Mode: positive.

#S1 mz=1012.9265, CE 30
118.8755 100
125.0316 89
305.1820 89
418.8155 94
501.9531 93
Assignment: Best ion formula, uncertain: C65H122NO6+. Much of the strong signal is not assigned to this ion. Retention time: 21.2 min.

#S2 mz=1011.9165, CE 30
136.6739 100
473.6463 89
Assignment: Best ion formula, uncertain: C65H120NO6+. The selected precursor is its M+1 isotope peak. Retention time: 21.3 min.

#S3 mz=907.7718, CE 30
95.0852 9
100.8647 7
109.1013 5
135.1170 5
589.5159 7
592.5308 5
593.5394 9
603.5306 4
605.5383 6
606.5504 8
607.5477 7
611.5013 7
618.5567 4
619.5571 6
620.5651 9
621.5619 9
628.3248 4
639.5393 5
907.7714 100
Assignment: Ion formula C57H104NaO6+; adduct and structure open. This scan alone may not settle the call. The spectrum may be mixed. Retention time: 21.2 min.

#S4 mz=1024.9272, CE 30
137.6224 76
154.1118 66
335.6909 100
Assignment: Best ion formula, uncertain: C66H122NO6+. This scan alone may not settle the call. Much of the strong signal is not assigned to this ion. Retention time: 21.3 min.

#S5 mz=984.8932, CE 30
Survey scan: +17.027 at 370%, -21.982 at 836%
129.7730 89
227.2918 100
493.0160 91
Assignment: Best ion formula, uncertain: C63H118NO6+. This scan alone may not settle the call. Much of the strong signal is not assigned to this ion. Retention time: 21.2 min.

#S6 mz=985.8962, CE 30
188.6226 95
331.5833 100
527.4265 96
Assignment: Best ion formula, uncertain: C63H118NO6+. The selected precursor is its M+1 isotope peak. Retention time: 21.2 min.

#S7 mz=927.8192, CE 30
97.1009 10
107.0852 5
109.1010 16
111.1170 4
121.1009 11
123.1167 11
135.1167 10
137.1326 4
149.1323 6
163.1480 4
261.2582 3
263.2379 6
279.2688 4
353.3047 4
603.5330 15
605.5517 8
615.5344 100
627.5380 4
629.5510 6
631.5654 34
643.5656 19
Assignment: Best ion formula, uncertain: C59H108NO6+. Retention time: 21.2 min.

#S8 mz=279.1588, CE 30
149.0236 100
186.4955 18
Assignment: Tentatively Dibutyl phthalate, CCCCOC(=O)c1ccccc1C(=O)OCCCC or a related isomer (C16H22O4, [M+H]+). Likely class: Benzene and substituted derivatives. This scan alone may not settle the call. Estimated probability 0.50. Retention time: 21.2 min.
Candidates for C16H22O4 [M+H]+, with the chance of each: Dibutyl phthalate, CCCCOC(=O)c1ccccc1C(=O)OCCCC: 0.29; Diisobutyl phthalate, CC(C)COC(=O)c1ccccc1C(=O)OCC(C)C: 0.09; Octyl hydrogen phthalate, CCCCCCCCOC(=O)c1ccccc1C(=O)O: 0.06; not listed: 0.56
Annotated peaks: 149.0236 = C8H5O3+ loss of C8H18O

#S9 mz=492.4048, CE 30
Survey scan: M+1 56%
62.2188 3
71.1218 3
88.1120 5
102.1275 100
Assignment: Best ion formula, uncertain: C30H54NO4+. Estimated probability 0.78. Retention time: 21.2 min.
Annotated peaks: 88.1120 = C5H14N+; 102.1275 = C6H16N+

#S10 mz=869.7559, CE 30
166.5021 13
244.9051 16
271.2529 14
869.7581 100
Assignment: Ion formula C54H102NaO6+; adduct and structure open. Another ion of the same compound would help confirm this. Retention time: 21.2 min.

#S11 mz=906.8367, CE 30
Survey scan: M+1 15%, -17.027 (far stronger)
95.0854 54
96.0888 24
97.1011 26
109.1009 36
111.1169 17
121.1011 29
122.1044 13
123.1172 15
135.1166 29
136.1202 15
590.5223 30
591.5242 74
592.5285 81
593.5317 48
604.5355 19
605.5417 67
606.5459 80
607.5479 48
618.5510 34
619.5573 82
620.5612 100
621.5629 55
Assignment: Best ion formula, uncertain: C57H110NO6+. The selected precursor is its M+2 isotope peak. Retention time: 21.2 min.

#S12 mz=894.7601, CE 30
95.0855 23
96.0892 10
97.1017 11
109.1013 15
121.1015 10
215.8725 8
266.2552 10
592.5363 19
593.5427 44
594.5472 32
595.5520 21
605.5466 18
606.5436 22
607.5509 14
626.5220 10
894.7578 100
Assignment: Best ion formula, uncertain: C56H102NaO6+. The selected precursor is its M+1 isotope peak. The spectrum may be mixed. Retention time: 21.2 min.

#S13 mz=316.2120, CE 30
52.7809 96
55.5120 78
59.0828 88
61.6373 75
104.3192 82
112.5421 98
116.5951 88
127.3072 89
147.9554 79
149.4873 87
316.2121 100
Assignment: Best ion formula, uncertain: C16H30NO5+. This scan alone may not settle the call. Much of the strong signal is not assigned to this ion. Retention time: 21.3 min.

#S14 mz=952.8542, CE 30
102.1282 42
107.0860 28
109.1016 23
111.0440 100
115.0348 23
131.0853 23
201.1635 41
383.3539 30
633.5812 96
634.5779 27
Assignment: Fragments with one fitting formula: 131.0853 C10H11+, 111.0440 C6H7O2+. The spectrum may be mixed. Retention time: 21.2 min.

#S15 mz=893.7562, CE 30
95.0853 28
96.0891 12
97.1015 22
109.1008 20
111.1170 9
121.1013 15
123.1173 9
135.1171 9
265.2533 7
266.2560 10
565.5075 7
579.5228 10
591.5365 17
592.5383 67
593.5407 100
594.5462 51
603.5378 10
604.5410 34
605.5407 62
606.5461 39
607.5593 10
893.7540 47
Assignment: Best ion formula, uncertain: C56H102NaO6+. Much of the strong signal is not assigned to this ion. The spectrum may be mixed. Retention time: 21.2 min.

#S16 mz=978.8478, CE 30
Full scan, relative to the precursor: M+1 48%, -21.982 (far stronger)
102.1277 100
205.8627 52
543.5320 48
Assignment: Best ion formula, uncertain: C63H112NO6+. Estimated probability 0.72. Retention time: 21.3 min.
Annotated peaks: 102.1277 = C6H16N+; 543.5320 = C34H71O4+

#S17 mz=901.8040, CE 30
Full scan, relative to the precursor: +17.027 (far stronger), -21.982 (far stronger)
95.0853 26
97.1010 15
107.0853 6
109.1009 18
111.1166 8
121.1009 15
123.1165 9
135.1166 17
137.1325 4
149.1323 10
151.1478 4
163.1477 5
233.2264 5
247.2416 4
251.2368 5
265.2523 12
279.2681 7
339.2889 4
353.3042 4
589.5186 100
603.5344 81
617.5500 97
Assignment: Best ion formula, uncertain: C57H106NO6+. Retention time: 21.2 min.

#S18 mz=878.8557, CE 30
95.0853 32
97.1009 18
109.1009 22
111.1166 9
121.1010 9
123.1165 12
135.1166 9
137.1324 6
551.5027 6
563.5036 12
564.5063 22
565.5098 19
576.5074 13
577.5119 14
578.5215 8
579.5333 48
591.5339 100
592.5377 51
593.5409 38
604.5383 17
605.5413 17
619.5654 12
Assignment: Fragments with one fitting formula: 137.1324 C10H17+, 135.1166 C10H15+, 123.1165 C9H15+, 121.1010 C9H13+, 111.1166 C8H15+, 109.1009 C8H13+, 97.1009 C7H13+, 95.0853 C7H11+. Retention time: 21.2 min.

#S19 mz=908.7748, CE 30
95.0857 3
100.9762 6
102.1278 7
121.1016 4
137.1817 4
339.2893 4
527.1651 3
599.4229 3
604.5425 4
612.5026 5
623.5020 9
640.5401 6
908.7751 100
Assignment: Ion formula C57H104NaO6+; adduct and structure open. The selected precursor is its M+1 isotope peak. The spectrum may be mixed. Retention time: 21.2 min.

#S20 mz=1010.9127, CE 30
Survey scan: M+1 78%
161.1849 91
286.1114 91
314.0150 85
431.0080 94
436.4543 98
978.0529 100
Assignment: Best ion formula, uncertain: C65H120NO6+. This scan alone may not settle the call. Much of the strong signal is not assigned to this ion. Retention time: 21.2 min.

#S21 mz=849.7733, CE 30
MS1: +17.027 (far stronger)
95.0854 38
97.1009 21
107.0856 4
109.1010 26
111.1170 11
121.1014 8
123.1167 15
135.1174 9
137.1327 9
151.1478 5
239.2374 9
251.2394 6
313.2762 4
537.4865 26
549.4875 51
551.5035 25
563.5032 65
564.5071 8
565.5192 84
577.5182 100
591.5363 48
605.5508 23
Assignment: Best ion formula, uncertain: C53H102NO6+. Retention time: 21.2 min.

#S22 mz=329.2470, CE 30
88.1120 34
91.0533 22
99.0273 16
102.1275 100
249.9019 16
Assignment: Fragments with one fitting formula: 102.1275 C6H16N+, 88.1120 C5H14N+. Retention time: 21.3 min.

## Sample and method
Organism or sample type: Caenorhabditis elegans
Mass spectrometer: Thermo Orbitrap ID-X Tribrid
Study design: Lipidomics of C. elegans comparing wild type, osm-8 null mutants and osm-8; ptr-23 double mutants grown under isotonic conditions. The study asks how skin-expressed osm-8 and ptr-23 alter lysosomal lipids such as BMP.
Run details: method: positive mode lipidomics, C18; material: whole worms (day 1 adults); medium: NGM plates with OP50, 51 mM NaCl; genotype: wild type; time: day 1 adult
Dataset: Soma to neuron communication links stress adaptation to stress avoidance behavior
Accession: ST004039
